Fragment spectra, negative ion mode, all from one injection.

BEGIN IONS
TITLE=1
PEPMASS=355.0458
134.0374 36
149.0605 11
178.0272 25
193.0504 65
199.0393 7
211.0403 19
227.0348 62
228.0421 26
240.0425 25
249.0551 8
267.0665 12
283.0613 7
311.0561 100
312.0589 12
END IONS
C18H11O8-; most likely C18H12O8 as [M-H]-. No structure assigned. CE 27.5.

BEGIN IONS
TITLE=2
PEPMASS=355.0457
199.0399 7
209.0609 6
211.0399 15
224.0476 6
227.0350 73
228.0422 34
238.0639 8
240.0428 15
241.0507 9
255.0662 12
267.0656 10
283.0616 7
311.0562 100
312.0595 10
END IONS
C18H11O8-; most likely C18H12O8 as [M-H]-. No structure assigned. CE 27.5.

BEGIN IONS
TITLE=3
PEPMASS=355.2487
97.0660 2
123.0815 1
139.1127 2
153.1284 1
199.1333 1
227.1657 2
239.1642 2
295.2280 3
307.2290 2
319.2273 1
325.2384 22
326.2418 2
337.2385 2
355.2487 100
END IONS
The ion is C20H35O5-. CE 27.5.

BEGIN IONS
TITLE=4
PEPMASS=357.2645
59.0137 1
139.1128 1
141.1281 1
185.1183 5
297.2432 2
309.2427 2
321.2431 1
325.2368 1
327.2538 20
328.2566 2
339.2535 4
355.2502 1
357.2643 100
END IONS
The ion is C20H37O5-. CE 27.5.

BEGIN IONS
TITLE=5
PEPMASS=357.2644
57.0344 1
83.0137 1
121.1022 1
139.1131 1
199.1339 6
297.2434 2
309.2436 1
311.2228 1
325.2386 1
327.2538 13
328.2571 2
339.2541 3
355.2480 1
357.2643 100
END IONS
The ion is C20H37O5-. CE 27.5.

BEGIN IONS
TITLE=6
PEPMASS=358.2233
61.9883 100
83.0133 4 C4H3O2-
110.9162 4
219.2022 4
274.1933 4
END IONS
Tentative composition C18H32NO6-. CE 27.5.

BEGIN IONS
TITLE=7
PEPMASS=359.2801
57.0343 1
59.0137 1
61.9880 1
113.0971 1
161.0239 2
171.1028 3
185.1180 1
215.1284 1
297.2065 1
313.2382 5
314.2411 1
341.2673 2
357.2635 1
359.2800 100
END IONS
The ion is C20H39O5-. CE 27.5.

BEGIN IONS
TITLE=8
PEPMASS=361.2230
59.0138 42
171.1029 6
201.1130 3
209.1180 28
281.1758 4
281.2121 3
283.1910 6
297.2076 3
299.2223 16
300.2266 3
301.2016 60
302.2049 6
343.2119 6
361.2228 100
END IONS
Fragments with one fitting formula: 171.1029 C9H15O3-, 59.0138 C2H3O2-. CE 27.5.

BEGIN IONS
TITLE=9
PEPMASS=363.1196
59.0138 22 C2H3O2-
71.0138 8 C3H3O2-
82.0298 40 C4H4NO-
113.0243 8 C5H5O3-
136.0404 30 C7H6NO2-
164.0352 46 C8H6NO3- (C9H13NO4 lost)
194.0458 23 C9H8NO4- (C8H11NO3 lost)
195.0537 8
196.0613 29 C9H10NO4- (C8H9NO3 lost)
267.0720 11
287.1035 100
288.1071 13
331.0932 49
363.1238 14 C17H19N2O7- precursor
END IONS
C17H19N2O7-; most likely C17H20N2O7 as [M-H]-. No structure assigned. CE 27.5.

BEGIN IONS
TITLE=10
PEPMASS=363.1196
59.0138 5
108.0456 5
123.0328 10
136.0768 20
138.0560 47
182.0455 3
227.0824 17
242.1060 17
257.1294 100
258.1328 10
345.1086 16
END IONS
Tentative composition C17H19N2O7-. CE 27.5.

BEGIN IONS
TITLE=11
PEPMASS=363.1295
59.0138 100 C2H3O2-
61.9884 7
71.0139 12 C3H3O2-
99.0088 7 C4H3O3-
101.0244 8 C4H5O3-
112.9878 7 C4HO4-
153.0555 8 C8H9O3-
165.0554 9 C9H9O3- (C6H14O7 lost)
167.0715 9 C9H11O3- (C6H12O7 lost)
173.0095 12 C6H5O6- (C9H18O4 lost)
174.0169 86 C6H6O6-•
175.0237 8
211.0605 15
271.0820 19
END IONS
C15H23O10-; most likely C15H24O10 as [M-H]-. No structure assigned. CE 27.5.

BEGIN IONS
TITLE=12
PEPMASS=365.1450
57.0345 100 C3H5O-
59.0138 71 C2H3O2-
71.0138 10 C3H3O2-
73.0294 5 C3H5O2-
83.0137 4 C4H3O2-
85.0295 7 C4H5O2-
99.0452 71 C5H7O2-
101.0244 32 C4H5O3-
113.0242 6 C5H5O3-
125.0245 19 C6H5O3-
161.0456 6 C6H9O5-
221.1029 33 C9H17O6- (C6H8O4 lost)
263.1134 5
365.1455 6 C15H25O10- precursor
END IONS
[M-H]- of C15H26O10; a weak lead is CC(C)OC1OC(COC(=O)CC(C)(O)CC(=O)O)C(O)C(O)C1O or something close to it. Class: Saccharolipids. CE 27.5.
Chance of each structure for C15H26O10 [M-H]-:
- CC(C)OC1OC(COC(=O)CC(C)(O)CC(=O)O)C(O)C(O)C1O (26%)
- CC(C)OC1OC(CO)C(OC(=O)CC(C)(O)CC(=O)O)C(O)C1O (8%)
- none of these (66%)

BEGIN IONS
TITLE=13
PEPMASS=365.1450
57.0345 100 C3H5O-
59.0138 82 C2H3O2-
71.0138 14 C3H3O2-
73.0295 7 C3H5O2-
83.0140 5 C4H3O2-
85.0295 8 C4H5O2-
99.0087 3
99.0451 72 C5H7O2-
101.0243 32 C4H5O3-
113.0246 8 C5H5O3-
125.0244 19 C6H5O3-
161.0448 6
221.1028 35
365.1446 6 C15H25O10- precursor
END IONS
[M-H]- of C15H26O10; a weak lead is CC(C)OC1OC(COC(=O)CC(C)(O)CC(=O)O)C(O)C(O)C1O or something close to it. Class: Saccharolipids. CE 27.5.
Chance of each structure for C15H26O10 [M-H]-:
- CC(C)OC1OC(COC(=O)CC(C)(O)CC(=O)O)C(O)C(O)C1O (26%)
- CC(C)OC1OC(CO)C(OC(=O)CC(C)(O)CC(=O)O)C(O)C1O (8%)
- none of these (66%)

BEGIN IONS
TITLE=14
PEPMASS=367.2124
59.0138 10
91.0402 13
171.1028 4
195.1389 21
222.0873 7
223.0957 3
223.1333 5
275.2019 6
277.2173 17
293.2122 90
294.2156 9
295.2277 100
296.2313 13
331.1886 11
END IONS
Tentative composition C20H31O6-. CE 27.5.

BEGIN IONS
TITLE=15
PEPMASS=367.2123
59.0138 10 C2H3O2-
70.0979 3
89.0244 4
91.0401 16 C3H7O3-
171.1028 22 C9H15O3- (C11H16O3 lost)
195.1388 8 C12H19O2- (C8H12O4 lost)
223.1340 5 C13H19O3- (C7H12O3 lost)
275.2009 6
277.2171 28
293.2123 100 C18H29O3- (C2H2O3 lost)
294.2156 11
295.2279 80 C18H31O3- (C2O3 lost)
296.2307 9
331.1885 7
END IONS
Tentative composition C20H31O6-. CE 27.5.

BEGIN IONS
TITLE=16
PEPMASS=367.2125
59.0140 2 C2H3O2-
61.9882 1
71.0137 1 C3H3O2-
72.9929 1 C2HO3-
78.9591 1
96.9601 1
135.0450 1 C8H7O2-
138.0686 2 C8H10O2-•
152.9957 1
179.0340 1
321.2084 1 C19H29O4- (CH2O2 lost)
323.2222 2
349.2026 1 C20H29O5- (H2O lost)
367.2122 100 C20H31O6- precursor
END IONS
The ion is C20H31O6-. CE 27.5.

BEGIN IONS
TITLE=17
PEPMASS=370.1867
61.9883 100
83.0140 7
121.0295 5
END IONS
Ranked ion formulas (unconfirmed): C18H28NO7- 0.77. Assuming C18H28NO7-: main product ions: 121.0295 C7H5O2-, 83.0140 C4H3O2-. CE 27.5.

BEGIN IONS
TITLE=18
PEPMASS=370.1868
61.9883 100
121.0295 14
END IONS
Fragments with one fitting formula: 121.0295 C7H5O2-. Ranked ion formulas (unconfirmed): C18H28NO7- 0.87. CE 27.5.

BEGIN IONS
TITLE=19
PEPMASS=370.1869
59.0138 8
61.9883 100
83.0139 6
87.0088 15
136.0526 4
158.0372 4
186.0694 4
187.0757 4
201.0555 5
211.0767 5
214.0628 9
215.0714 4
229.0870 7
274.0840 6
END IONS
Ranked ion formulas (unconfirmed): C18H28NO7- 0.79. Assuming C18H28NO7-: peaks explained: 201.0555 C12H9O3-, 87.0088 C3H3O3-, 83.0139 C4H3O2-, 59.0138 C2H3O2-. CE 27.5.

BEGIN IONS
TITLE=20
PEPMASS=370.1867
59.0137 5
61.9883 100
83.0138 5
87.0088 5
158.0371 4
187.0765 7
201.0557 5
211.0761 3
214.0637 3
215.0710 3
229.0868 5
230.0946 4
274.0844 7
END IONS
Ranked ion formulas (unconfirmed): C18H28NO7- 0.73. Assuming C18H28NO7-: fragments: 201.0557 C12H9O3-, 187.0765 C12H11O2-, 87.0088 C3H3O3-, 83.0138 C4H3O2-, 59.0137 C2H3O2-. CE 27.5.

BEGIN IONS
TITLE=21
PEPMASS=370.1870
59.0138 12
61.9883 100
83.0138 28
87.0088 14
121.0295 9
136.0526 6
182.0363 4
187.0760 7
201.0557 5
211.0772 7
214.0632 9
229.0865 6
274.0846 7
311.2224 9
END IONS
Ranked ion formulas (unconfirmed): C18H28NO7- 0.80. Assuming C18H28NO7-: assigned ions: 201.0557 C12H9O3-, 121.0295 C7H5O2-, 87.0088 C3H3O3-, 83.0138 C4H3O2-, 59.0138 C2H3O2-. CE 27.5.

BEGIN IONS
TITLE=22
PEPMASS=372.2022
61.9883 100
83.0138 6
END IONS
Fragments with one fitting formula: 83.0138 C4H3O2-. Ranked ion formulas (unconfirmed): C18H30NO7- 0.67. CE 27.5.

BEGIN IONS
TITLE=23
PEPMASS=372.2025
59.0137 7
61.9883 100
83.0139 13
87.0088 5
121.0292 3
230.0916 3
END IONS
Ranked ion formulas (unconfirmed): C18H30NO7- 0.86. Assuming C18H30NO7-: assigned ions: 87.0088 C3H3O3-, 83.0139 C4H3O2-, 59.0137 C2H3O2-. CE 27.5.

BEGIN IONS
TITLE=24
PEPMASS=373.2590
57.0344 1 C3H5O-
121.1023 1 C9H13-
123.0817 1 C8H11O-
125.0971 1 C8H13O-
127.0765 1 C7H11O2-
139.1128 2 C9H15O-
157.1234 2 C9H17O2-
185.1181 7 C10H17O3- (C10H20O3 lost)
215.1286 8
313.2383 1
343.2483 6
355.2489 2
371.2438 2
373.2589 100 C20H37O6- precursor
END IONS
The ion is C20H37O6-. CE 27.5.

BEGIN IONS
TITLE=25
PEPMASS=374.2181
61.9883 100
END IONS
Tentative composition C18H32NO7-. CE 27.5.

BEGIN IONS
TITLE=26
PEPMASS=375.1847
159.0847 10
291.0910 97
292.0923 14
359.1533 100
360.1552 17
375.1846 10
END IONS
Ranked ion formulas (unconfirmed): C21H28ClN2O2- 0.70; C20H28N2O3P- 0.28. If right, neutral C21H29ClN2O2, [M-H]-. Assuming C21H28ClN2O2-: fragments: 359.1533 C20H24ClN2O2-, 291.0910 C15H16ClN2O2-. CE 27.5.

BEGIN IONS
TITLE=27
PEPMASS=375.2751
57.0345 1 C3H5O-
87.0451 1 C4H7O2-
97.0658 1 C6H9O-
123.0818 1 C8H11O-
139.1128 1 C9H15O-
157.1235 2 C9H17O2-
169.1234 1 C10H17O2-
185.1184 2 C10H17O3- (C10H22O3 lost)
215.1289 2 C11H19O4- (C9H20O2 lost)
329.2333 3
339.2535 1
357.2641 4
373.2598 3
375.2747 100 C20H39O6- precursor
END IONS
C20H39O6-; most likely C20H40O6 as [M-H]-. No structure assigned. CE 27.5.

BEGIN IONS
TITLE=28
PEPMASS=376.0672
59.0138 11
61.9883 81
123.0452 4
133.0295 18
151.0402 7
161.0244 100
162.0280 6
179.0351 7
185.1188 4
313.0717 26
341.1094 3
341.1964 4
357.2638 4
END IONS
Fragments with one fitting formula: 151.0402 C8H7O3-, 59.0138 C2H3O2-. CE 27.5.

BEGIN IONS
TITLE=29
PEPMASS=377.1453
59.0138 24 C2H3O2-
60.9931 12 CHO3-
61.9885 3
71.0138 6 C3H3O2-
88.9880 100 C2HO4-
89.0247 5 C3H5O3-
101.0245 3
120.9966 6
209.1177 11
215.0328 4
227.1290 6 C12H19O4- (C4H6O6 lost)
287.1497 22
341.1085 18
END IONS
Tentative composition C16H25O10-. CE 27.5.

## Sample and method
Study organism: Canna indica
Instrument: Q Exactive
Dataset: Reference metabolome of Canna indica, several tissues, redundant spectra removed
